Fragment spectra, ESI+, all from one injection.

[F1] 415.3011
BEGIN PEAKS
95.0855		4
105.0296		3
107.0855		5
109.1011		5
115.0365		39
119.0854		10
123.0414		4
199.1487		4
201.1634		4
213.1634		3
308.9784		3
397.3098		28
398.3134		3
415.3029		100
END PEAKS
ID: Fragments with one fitting formula: 119.0854 C9H11+, 109.1011 C8H13+, 107.0855 C8H11+, 95.0855 C7H11+. Observed at 6.3 min.

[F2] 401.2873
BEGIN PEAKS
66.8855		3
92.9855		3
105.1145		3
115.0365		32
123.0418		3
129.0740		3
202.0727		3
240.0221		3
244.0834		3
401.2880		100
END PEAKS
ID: Ion C20H42NaO6+, likely [M+Na]+ of C20H42O6; structure open. A better scan would help confirm this. Observed at 6.0 min.
Peak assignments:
m/z 115.0365 C3H8NaO3+
m/z 401.2880 C20H42NaO6+ precursor

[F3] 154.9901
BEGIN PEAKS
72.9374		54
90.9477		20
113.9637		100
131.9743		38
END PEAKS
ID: Likely inorganic or metal-containing ion. Observed at 6.4 min.

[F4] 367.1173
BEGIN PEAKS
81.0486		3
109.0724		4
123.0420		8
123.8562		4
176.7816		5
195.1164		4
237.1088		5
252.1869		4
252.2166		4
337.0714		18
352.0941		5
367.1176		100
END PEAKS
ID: Ion formula probably C21H19O6+. Observed at 6.4 min.

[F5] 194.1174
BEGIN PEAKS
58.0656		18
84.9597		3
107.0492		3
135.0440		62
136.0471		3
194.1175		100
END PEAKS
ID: [M]+ of C11H16NO2; best candidate, uncertain: (4-carboxyphenyl)methyl-trimethylazanium, C[N+](C)(C)Cc1ccc(C(=O)O)cc1. Observed at 6.2 min.
Ranked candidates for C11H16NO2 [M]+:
(4-carboxyphenyl)methyl-trimethylazanium, C[N+](C)(C)Cc1ccc(C(=O)O)cc1 (58%)
(3-carboxyphenyl)methyl-trimethylazanium, C[N+](C)(C)Cc1cccc(C(=O)O)c1 (6%)
something else (36%)
Peak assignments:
m/z 58.0656 C3H8N+
m/z 107.0492 C7H7O+
m/z 135.0440 C8H7O2+
m/z 194.1175 C11H16NO2+ precursor

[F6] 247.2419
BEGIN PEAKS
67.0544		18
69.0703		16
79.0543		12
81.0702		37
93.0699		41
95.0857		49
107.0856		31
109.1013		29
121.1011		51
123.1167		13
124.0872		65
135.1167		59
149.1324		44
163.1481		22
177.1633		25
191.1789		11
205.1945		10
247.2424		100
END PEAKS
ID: Composition C18H31+; not identified further. Observed at 6.8 min.
Peak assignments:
m/z 67.0544 C5H7+
m/z 69.0703 C5H9+
m/z 79.0543 C6H7+
m/z 81.0702 C6H9+
m/z 93.0699 C7H9+
m/z 95.0857 C7H11+
m/z 107.0856 C8H11+
m/z 109.1013 C8H13+
m/z 121.1011 C9H13+
m/z 123.1167 C9H15+
m/z 135.1167 C10H15+
m/z 149.1324 C11H17+
m/z 163.1481 C12H19+
m/z 177.1633 C13H21+
m/z 191.1789 C14H23+
m/z 205.1945 C15H25+
m/z 247.2424 C18H31+ precursor

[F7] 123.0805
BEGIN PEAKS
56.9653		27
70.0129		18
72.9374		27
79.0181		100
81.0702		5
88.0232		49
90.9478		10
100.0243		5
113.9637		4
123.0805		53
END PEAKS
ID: Ion C8H11O+, likely [M+H]+ of C8H10O; structure open. Observed at 7.0 min.

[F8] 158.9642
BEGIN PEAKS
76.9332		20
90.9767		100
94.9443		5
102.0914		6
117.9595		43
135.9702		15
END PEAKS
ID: Likely inorganic or metal-containing ion. Observed at 7.4 min.

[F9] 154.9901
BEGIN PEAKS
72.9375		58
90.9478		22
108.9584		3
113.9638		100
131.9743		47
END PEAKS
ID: Likely inorganic or metal-containing ion. Observed at 7.0 min.

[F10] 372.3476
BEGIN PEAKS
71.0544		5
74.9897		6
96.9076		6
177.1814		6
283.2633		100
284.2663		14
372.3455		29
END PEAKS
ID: Ion formula probably C22H46NO3+. Observed at 7.0 min.
Peak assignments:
m/z 283.2633 C18H35O2+
m/z 372.3455 C22H46NO3+ precursor

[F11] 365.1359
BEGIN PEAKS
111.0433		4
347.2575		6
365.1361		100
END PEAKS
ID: Ion formula probably C20H22NaO5+. A better scan would help confirm this. Observed at 6.4 min.

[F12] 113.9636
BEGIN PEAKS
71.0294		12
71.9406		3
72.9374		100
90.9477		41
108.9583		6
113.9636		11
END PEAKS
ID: Probably not a sample metabolite as such: iron adduct ion, FeC2H4NO+. Observed at 6.9 min.

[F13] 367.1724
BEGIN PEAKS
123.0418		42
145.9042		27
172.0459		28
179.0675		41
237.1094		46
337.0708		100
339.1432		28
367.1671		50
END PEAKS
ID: Ion formula probably C17H28NaO7+. Another ion of the same compound would help confirm this. Observed at 6.4 min.

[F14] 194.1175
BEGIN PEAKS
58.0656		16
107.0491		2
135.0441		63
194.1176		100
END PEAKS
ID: [M]+ of C11H16NO2; best candidate, uncertain: (4-carboxyphenyl)methyl-trimethylazanium, C[N+](C)(C)Cc1ccc(C(=O)O)cc1. Observed at 7.2 min.
Ranked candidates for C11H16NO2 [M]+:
(4-carboxyphenyl)methyl-trimethylazanium, C[N+](C)(C)Cc1ccc(C(=O)O)cc1 (58%)
(3-carboxyphenyl)methyl-trimethylazanium, C[N+](C)(C)Cc1cccc(C(=O)O)c1 (6%)
something else (36%)
Peak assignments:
m/z 58.0656 C3H8N+
m/z 135.0441 C8H7O2+
m/z 194.1176 C11H16NO2+ precursor

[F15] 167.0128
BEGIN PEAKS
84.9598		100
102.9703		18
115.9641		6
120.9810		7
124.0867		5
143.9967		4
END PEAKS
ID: Likely inorganic or metal-containing ion. Observed at 6.9 min.

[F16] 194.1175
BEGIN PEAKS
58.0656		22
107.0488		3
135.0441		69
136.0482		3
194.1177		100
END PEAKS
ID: [M]+ of C11H16NO2; best candidate, uncertain: (4-carboxyphenyl)methyl-trimethylazanium, C[N+](C)(C)Cc1ccc(C(=O)O)cc1. Observed at 6.7 min.
Ranked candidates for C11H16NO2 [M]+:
(4-carboxyphenyl)methyl-trimethylazanium, C[N+](C)(C)Cc1ccc(C(=O)O)cc1 (57%)
(3-carboxyphenyl)methyl-trimethylazanium, C[N+](C)(C)Cc1cccc(C(=O)O)c1 (6%)
something else (37%)
Peak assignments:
m/z 58.0656 C3H8N+
m/z 107.0488 C7H7O+
m/z 135.0441 C8H7O2+
m/z 194.1177 C11H16NO2+ precursor

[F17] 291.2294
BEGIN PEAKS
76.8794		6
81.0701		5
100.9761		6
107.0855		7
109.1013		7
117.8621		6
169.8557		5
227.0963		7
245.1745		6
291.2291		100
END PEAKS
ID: Composition C17H32NaO2+; not identified further. Another ion of the same compound would help confirm this. Observed at 6.5 min.

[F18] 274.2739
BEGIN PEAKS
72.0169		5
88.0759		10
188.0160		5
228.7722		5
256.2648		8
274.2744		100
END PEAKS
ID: Composition C16H36NO2+; not identified further. Observed at 7.0 min.

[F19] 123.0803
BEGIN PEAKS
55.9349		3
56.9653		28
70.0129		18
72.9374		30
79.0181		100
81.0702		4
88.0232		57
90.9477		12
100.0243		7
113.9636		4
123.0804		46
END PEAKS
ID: Ion C8H11O+, likely [M+H]+ of C8H10O; structure open. Observed at 6.5 min.

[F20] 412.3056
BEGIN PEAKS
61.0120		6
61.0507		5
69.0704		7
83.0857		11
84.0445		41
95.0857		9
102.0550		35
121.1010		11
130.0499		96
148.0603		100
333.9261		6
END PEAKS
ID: Tentatively the lipid FA 18:1 amide of glutamic acid (C23H41NO5, [M+H]+). Observed at 6.1 min.
Peak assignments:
m/z 69.0704 C5H9+
m/z 83.0857 C6H11+
m/z 84.0445 C4H6NO+
m/z 95.0857 C7H11+
m/z 102.0550 C4H8NO2+
m/z 121.1010 C9H13+
m/z 130.0499 C5H8NO3+
m/z 148.0603 C5H10NO4+

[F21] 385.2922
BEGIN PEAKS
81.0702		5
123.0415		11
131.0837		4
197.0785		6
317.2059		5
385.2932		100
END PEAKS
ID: Ion formula probably C20H42NaO5+. Observed at 7.1 min.
Ranked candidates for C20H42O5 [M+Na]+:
CC(C)OCC(C)(COC(C)C)OC(C)(COC(C)C)COC(C)C (24%)
CCCCCCCC(O)(CO)COCC(O)(CO)CCCCCCC (6%)
CC(C)OCC(C)(COCC(C)(COC(C)C)OC(C)C)OC(C)C (5%)
CC(C)OCC(COCC(C)(COC(C)C)OC(C)C)OC(C)(C)C (4%)
something else (61%)
Peak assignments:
m/z 81.0702 C6H9+
m/z 385.2932 C20H42NaO5+ precursor

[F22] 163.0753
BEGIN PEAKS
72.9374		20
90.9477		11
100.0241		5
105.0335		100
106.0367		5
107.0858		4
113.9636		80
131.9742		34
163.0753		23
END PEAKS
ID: Composition C10H11O2+; not identified further. Some main peaks are unassigned, so the spectrum may be mixed. Observed at 6.5 min.

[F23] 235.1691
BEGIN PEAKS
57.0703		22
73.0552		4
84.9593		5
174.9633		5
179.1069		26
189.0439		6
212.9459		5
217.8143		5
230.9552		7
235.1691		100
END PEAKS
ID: [M+H]+ of C15H22O2; a weak lead is 3,5-Ditert-butyl-4-hydroxybenzaldehyde, CC(C)(C)c1cc(C=O)cc(C(C)(C)C)c1O or something close to it. Observed at 6.2 min.
Ranked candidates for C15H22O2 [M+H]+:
3,5-Ditert-butyl-4-hydroxybenzaldehyde, CC(C)(C)c1cc(C=O)cc(C(C)(C)C)c1O (49%)
3,5-Di-tert-butylsalicylaldehyde, CC(C)(C)c1cc(C=O)c(O)c(C(C)(C)C)c1 (12%)
6-tert-butyl-2,2-dimethyl-3,4-dihydrochromen-7-ol, CC1(C)CCc2cc(C(C)(C)C)c(O)cc2O1 (4%)
something else (35%)
Peak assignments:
m/z 57.0703 C4H9+
m/z 179.1069 C11H15O2+
m/z 235.1691 C15H23O2+ precursor

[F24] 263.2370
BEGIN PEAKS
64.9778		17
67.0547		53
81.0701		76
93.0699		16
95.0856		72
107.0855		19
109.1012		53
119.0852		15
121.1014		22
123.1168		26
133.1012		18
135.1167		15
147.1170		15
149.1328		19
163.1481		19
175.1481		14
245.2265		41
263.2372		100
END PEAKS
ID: Composition C18H31O+; not identified further. Class: Fatty Acyls. Observed at 7.0 min.
Peak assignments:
m/z 67.0547 C5H7+
m/z 81.0701 C6H9+
m/z 93.0699 C7H9+
m/z 95.0856 C7H11+
m/z 107.0855 C8H11+
m/z 109.1012 C8H13+
m/z 119.0852 C9H11+
m/z 121.1014 C9H13+
m/z 123.1168 C9H15+
m/z 133.1012 C10H13+
m/z 135.1167 C10H15+
m/z 147.1170 C11H15+
m/z 149.1328 C11H17+
m/z 163.1481 C12H19+
m/z 175.1481 C13H19+
m/z 245.2265 C18H29+
m/z 263.2372 C18H31O+ precursor

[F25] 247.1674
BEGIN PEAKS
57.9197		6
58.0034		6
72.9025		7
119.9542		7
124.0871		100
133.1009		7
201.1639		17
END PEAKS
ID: The ion at 124.0871 would be the monomer if this is a proton-bound dimer. Fragments with one fitting formula: 133.1009 C10H13+, 124.0871 C6H10N3+. Observed at 7.2 min.

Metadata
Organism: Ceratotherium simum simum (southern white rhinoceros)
Instrument: Q Exactive
Setting: zoo
Health: healthy
Material: feces
Method: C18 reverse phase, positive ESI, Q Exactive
Latitude and longitude as deposited: 32.88 N, 117.23 W
Sex: female
Extract: methanol-water (1:1)
Data set: SD Zoo - Rhino fecal samples 2019
